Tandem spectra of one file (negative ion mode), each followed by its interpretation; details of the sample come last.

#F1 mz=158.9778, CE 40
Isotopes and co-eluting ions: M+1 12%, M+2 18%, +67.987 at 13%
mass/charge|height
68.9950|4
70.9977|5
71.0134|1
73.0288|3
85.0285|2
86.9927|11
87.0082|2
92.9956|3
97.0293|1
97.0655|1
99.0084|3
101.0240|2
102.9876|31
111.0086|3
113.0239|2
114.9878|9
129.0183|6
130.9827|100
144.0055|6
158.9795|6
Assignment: Reads as magnesium adduct ion (MgC3H3O6-). RT 201 s.

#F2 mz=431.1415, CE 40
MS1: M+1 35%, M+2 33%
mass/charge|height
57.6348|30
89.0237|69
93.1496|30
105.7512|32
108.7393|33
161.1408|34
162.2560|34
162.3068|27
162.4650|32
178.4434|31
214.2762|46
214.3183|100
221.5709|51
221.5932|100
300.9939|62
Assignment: Best ion formula, uncertain: C15H27O14-. A better scan would help confirm this. Much of the strong signal is not assigned to this ion. RT 195 s.

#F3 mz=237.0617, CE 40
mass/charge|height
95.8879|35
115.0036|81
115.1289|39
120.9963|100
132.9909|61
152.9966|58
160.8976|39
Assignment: Best ion formula, uncertain: C8H13O8-. A better scan would help confirm this. Much of the strong signal is not assigned to this ion. The spectrum may be mixed. RT 197 s.

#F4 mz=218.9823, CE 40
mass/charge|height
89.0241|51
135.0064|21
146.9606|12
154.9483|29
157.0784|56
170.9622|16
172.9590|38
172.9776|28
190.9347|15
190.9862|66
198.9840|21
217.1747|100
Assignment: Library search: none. No confident formula. Precursor loses CO to 190.9862. The spectrum may be mixed. RT 196 s.

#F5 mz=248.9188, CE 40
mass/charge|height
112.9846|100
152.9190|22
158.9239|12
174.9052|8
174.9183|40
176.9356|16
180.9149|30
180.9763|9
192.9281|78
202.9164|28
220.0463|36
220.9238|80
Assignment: Reads as inorganic or metal-containing ion. The spectrum may be mixed. RT 200 s.

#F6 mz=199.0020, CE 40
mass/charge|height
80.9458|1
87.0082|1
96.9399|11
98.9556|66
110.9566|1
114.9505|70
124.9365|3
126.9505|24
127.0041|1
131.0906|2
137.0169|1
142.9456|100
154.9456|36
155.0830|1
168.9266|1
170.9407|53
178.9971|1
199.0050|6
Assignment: Reads as inorganic or metal-containing ion. The spectrum may be mixed. RT 201 s.

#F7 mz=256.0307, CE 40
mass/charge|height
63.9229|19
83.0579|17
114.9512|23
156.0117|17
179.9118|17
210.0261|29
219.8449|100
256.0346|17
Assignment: Reads as inorganic or metal-containing ion. The spectrum may be mixed. RT 200 s.

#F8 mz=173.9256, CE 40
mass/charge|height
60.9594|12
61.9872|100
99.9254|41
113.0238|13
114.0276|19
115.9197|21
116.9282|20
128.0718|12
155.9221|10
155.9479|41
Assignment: Reads as inorganic or metal-containing ion. The spectrum may be mixed. RT 200 s.

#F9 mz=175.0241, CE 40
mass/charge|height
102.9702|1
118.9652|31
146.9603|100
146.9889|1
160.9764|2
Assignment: Reads as inorganic or metal-containing ion. The spectrum may be mixed. RT 200 s.

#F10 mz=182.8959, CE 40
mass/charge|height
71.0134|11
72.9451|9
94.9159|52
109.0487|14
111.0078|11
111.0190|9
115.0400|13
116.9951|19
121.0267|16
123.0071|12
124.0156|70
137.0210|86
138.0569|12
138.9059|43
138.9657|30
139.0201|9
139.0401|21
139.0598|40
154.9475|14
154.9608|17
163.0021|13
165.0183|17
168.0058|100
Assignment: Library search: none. No confident formula. Precursor loses CO2 to 138.9059. The spectrum may be mixed. RT 198 s.

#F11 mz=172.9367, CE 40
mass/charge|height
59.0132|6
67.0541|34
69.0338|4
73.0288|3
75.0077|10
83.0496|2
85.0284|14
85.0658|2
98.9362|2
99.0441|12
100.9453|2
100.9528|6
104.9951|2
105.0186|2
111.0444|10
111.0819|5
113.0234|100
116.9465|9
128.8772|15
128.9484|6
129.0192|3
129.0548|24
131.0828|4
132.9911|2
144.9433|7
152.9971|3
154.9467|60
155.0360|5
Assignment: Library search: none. No confident formula. The spectrum may be mixed. RT 197 s.

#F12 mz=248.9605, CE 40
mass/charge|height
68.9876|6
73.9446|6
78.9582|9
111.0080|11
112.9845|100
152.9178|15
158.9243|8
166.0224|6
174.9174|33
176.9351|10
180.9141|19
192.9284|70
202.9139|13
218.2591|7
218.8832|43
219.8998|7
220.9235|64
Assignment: Reads as inorganic or metal-containing ion. The spectrum may be mixed. RT 195 s.

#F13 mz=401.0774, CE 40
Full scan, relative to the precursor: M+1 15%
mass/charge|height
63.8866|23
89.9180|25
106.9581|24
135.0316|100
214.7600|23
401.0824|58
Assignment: Reads as inorganic or metal-containing ion. RT 199 s.

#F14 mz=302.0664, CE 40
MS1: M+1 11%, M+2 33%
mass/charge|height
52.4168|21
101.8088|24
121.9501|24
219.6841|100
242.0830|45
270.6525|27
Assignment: Composition C10H13ClN5O4-; not identified further. This ion alone may not settle the call. Much of the strong signal is not assigned to this ion. RT 199 s.

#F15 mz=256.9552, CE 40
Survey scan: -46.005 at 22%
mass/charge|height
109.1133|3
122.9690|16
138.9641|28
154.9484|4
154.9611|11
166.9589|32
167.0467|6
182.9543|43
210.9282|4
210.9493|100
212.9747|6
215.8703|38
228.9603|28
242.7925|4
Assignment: Reads as inorganic or metal-containing ion. RT 198 s.

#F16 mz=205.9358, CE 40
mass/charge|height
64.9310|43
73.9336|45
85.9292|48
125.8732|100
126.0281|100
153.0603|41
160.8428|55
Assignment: Reads as inorganic or metal-containing ion. The spectrum may be mixed. RT 200 s.

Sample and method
Organism: Triticum aestivum
Acquired on: Thermo Q Exactive HF-X Orbitrap
Sample: strain: Zhengmai 7698; material: grain; extract: 80% methanol; method: negative polarity, C18; chromatography: Reversed phase; Thermo Hypersil GOLD C18 (100 x 2.1mm, 1.9um); sample source: wheat grains
Dataset: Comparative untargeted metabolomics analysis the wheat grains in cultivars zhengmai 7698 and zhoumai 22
